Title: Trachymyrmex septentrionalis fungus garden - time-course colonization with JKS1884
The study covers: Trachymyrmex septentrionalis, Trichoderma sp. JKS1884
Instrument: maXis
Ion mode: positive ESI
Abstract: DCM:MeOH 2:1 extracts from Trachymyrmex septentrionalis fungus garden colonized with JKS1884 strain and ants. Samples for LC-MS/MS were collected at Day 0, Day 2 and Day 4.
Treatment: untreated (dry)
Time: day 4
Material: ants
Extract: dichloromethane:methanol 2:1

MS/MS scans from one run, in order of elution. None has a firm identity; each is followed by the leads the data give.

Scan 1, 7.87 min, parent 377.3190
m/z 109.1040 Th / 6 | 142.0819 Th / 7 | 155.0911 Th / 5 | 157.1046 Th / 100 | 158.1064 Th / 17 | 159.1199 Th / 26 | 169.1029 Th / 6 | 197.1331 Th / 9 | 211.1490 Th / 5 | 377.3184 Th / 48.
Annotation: Best ion formula, uncertain: C28H41+. Another ion of the same compound would help confirm this. Much of the strong signal is not assigned to this ion.

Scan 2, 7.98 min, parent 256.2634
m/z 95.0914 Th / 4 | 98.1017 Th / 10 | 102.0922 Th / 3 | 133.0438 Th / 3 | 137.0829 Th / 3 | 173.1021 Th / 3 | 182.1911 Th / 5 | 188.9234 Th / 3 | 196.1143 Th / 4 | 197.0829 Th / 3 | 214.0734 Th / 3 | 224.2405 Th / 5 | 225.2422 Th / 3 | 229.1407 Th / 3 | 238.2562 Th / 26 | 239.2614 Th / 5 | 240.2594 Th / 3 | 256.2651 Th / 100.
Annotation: Best ion formula, uncertain: C16H34NO+.

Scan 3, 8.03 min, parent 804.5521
m/z 146.9851 Th / 100 <C4H4O4P+> | 184.0764 Th / 33 <C12H10NO+> | 263.2379 Th / 7 <C18H31O+> | 465.2268 Th / 10 | 599.5034 Th / 24 | 600.5121 Th / 9 | 621.4863 Th / 63 | 622.4902 Th / 28 | 623.4909 Th / 9 | 745.4826 Th / 37 <C41H71NaO8P+> | 746.4817 Th / 19 <C40H70NNaO8P+> | 747.4890 Th / 5 | 804.5522 Th / 40 <precursor>.
Annotation: A weak lead: PC 36:4, C44H80NO8P, [M+Na]+. (p = 0.59)

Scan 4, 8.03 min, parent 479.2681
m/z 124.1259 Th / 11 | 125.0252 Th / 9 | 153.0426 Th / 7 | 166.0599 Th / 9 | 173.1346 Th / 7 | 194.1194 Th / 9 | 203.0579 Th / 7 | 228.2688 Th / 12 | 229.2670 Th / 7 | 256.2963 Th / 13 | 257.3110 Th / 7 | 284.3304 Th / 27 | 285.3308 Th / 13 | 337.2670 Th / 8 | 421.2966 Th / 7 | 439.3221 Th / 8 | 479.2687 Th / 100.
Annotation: Best ion formula, uncertain: C28H41NaO3P+. Another ion of the same compound would help confirm this.

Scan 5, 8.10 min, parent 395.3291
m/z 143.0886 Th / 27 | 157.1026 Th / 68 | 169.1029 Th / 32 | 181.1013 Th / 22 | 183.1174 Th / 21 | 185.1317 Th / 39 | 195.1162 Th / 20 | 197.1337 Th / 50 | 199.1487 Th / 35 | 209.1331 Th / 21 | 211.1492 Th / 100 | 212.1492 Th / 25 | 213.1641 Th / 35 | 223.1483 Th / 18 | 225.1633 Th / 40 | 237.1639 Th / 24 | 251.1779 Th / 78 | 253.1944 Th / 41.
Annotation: Composition C28H43O+; not identified further.

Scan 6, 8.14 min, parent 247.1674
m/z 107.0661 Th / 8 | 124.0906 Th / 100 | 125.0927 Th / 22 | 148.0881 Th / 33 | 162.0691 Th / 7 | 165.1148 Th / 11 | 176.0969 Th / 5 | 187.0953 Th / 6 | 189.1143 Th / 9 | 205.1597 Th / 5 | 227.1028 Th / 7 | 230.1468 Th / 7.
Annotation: Best ion formula, uncertain: C12H19N6+. This scan alone may not settle the call. Much of the strong signal is not assigned to this ion.

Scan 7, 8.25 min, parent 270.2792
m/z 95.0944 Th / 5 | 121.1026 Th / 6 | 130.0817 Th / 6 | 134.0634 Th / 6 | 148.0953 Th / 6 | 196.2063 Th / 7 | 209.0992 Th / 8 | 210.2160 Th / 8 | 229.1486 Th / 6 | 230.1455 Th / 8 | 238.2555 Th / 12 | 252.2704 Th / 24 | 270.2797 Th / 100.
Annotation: Best ion formula, uncertain: C17H36NO+.

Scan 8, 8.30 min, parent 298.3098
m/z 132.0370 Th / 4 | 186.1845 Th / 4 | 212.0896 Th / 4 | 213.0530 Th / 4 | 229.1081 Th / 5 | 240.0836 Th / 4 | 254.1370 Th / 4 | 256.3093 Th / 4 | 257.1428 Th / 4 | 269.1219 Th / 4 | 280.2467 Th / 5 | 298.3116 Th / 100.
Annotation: Best ion formula, uncertain: C19H40NO+.

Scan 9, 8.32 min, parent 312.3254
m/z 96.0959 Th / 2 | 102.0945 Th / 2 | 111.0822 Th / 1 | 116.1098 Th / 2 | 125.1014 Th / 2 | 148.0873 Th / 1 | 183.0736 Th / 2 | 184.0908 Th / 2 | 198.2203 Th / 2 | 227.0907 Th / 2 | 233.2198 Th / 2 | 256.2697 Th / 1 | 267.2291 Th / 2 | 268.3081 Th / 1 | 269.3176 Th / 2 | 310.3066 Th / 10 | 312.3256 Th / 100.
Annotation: Best ion formula, uncertain: C20H42NO+. This scan alone may not settle the call.

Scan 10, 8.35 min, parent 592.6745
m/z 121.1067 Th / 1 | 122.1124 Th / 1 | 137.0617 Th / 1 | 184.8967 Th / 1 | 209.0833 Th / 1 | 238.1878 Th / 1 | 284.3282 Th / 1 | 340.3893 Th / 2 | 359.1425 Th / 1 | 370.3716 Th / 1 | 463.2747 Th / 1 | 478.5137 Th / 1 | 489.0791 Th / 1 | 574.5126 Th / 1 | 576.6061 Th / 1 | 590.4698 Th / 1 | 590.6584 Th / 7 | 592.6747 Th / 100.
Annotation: Best ion formula, uncertain: C41H86N+.

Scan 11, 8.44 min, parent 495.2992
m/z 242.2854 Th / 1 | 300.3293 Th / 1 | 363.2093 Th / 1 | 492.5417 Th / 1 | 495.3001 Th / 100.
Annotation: Composition C29H45NaO3P+; not identified further. Another ion of the same compound would help confirm this.

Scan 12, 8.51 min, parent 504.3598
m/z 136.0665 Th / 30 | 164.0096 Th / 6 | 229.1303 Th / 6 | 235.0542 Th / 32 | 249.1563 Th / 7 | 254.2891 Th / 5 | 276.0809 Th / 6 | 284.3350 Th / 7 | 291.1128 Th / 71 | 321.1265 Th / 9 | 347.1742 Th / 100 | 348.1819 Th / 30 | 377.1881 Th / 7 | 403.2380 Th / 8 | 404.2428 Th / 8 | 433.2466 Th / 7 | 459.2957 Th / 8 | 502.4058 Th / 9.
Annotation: Best ion formula, uncertain: C30H51NO3P+. This scan alone may not settle the call.

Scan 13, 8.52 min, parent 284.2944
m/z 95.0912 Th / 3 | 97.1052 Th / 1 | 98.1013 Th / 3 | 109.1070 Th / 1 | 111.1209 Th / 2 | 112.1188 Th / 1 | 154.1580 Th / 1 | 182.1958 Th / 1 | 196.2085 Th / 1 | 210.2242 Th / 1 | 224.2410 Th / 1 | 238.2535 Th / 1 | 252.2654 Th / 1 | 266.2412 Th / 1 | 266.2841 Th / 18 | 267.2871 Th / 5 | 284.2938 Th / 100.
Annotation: Formula candidates: C18H38NO+, score 0.66. The first would be C18H37NO as [M+H]+. If C18H38NO+: fragment formulas: 266.2841 C18H36N+, 238.2535 C16H32N+.

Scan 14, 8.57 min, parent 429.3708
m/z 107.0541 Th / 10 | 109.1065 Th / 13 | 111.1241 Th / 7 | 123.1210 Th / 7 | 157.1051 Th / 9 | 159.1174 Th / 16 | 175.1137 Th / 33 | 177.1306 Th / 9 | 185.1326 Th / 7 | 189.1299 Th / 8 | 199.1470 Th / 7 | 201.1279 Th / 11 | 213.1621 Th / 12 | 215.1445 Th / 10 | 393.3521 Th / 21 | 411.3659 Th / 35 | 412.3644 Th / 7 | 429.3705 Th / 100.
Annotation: Neutral losses: 2 H2O to 393.3521. Formula candidates: C29H49O2+, score 0.69. If C29H49O2+: main product ions: 411.3659 C29H47O+, 393.3521 C29H45+, 215.1445 C15H19O+, 201.1279 C14H17O+, 185.1326 C14H17+, 175.1137 C12H15O+, 159.1174 C12H15+.

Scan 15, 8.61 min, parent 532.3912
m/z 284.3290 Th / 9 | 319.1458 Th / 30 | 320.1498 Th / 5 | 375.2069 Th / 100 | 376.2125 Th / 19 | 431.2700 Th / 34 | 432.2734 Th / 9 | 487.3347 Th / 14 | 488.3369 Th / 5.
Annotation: Best ion formula, uncertain: C32H55NO3P+. This scan alone may not settle the call.

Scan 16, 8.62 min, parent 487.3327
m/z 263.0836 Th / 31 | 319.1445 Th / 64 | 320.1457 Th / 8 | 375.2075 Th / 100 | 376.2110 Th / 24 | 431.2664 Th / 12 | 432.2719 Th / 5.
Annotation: Best ion formula, uncertain: C30H48O3P+. This scan alone may not settle the call.

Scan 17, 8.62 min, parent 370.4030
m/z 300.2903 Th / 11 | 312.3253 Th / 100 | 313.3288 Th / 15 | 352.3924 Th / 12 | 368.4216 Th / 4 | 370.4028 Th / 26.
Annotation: Best ion formula, uncertain: C24H52NO+. This scan alone may not settle the call.

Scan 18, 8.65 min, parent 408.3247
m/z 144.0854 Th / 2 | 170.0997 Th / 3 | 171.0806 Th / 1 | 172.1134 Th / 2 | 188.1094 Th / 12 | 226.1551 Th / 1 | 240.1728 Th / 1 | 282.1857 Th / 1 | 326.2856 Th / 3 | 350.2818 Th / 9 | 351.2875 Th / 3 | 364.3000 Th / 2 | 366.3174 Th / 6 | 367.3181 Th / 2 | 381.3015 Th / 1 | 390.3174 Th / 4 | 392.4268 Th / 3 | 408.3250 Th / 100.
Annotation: Neutral losses: H2O to 390.3174, C2H2O to 366.3174. Low-mass fragments fit 172.1134 C12H14N+.

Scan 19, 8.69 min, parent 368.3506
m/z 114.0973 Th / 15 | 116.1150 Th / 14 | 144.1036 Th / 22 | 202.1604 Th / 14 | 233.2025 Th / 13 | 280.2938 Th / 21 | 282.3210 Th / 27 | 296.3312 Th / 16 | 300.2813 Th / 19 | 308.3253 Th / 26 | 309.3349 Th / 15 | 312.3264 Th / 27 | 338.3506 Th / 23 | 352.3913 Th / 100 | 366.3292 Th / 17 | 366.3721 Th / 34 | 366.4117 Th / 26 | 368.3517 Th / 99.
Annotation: Best ion formula, uncertain: C23H46NO2+. This scan alone may not settle the call. Much of the strong signal is not assigned to this ion.

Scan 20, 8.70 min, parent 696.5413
m/z 206.1917 Th / 100 <C14H24N+> | 207.1946 Th / 14 | 234.2220 Th / 51 <C16H28N+> | 235.2243 Th / 8 | 516.4767 Th / 21 | 517.4796 Th / 9.
Annotation: A weak lead: HexCer 34:3;O2, C40H73NO8, [M+H]+. (p = 0.60)

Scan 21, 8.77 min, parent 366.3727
m/z 282.3213 Th / 4 | 284.2961 Th / 100 <C18H38NO+> | 285.2979 Th / 17 | 296.3285 Th / 8 | 326.3433 Th / 28 <C21H44NO+> | 327.3395 Th / 9 | 364.3798 Th / 4 | 366.3771 Th / 19 <precursor>.
Annotation: [M+H]+ of C24H47NO; probably N-cyclohexyloctadecanamide, CCCCCCCCCCCCCCCCCC(=O)NC1CCCCC1 or a near isomer. This scan alone may not settle the call. (p = 0.73).
Ranked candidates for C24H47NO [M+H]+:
- N-cyclohexyloctadecanamide, CCCCCCCCCCCCCCCCCC(=O)NC1CCCCC1: 73%
- other: 27%

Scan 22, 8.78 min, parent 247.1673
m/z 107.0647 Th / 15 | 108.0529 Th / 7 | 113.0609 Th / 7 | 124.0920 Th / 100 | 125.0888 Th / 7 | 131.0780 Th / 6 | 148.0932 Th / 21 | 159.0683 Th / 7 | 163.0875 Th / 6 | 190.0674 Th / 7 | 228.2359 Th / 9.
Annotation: Composition C12H19N6+; not identified further. This scan alone may not settle the call. Much of the strong signal is not assigned to this ion.

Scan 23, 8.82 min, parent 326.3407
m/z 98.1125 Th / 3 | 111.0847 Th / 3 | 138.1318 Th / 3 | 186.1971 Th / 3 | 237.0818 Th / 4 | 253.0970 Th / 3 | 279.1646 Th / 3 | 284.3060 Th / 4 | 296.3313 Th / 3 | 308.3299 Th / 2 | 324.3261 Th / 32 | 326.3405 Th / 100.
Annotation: Formula candidates: C21H44NO+, score 0.89. The first would be C21H43NO as [M+H]+.

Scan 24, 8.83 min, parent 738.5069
m/z 123.1205 Th / 8 | 133.1086 Th / 17 | 135.1204 Th / 6 | 149.1338 Th / 7 <C11H17+> | 159.1189 Th / 6 | 164.0100 Th / 13 | 184.0778 Th / 6 <C12H10NO+> | 261.2157 Th / 8 | 263.2364 Th / 10 | 304.2618 Th / 10 | 306.2777 Th / 9 | 337.2713 Th / 8 | 575.4991 Th / 12 | 597.4847 Th / 100 | 598.4962 Th / 34 <C35H69NO4P+> | 599.4974 Th / 16 | 600.5079 Th / 6 | 601.5236 Th / 21 <C39H69O4+>.
Annotation: Best ion formula, uncertain: C41H73NO8P+. Likely class: Glycerophospholipids. (p = 0.75)

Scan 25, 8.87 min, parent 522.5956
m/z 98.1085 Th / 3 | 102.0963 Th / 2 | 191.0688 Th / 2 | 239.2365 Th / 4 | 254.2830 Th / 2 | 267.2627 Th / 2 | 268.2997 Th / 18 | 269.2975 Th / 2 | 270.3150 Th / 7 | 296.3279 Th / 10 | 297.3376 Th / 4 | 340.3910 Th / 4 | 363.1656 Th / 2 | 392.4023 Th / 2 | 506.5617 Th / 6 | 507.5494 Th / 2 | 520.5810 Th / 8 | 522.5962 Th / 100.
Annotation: Composition C36H76N+; not identified further.
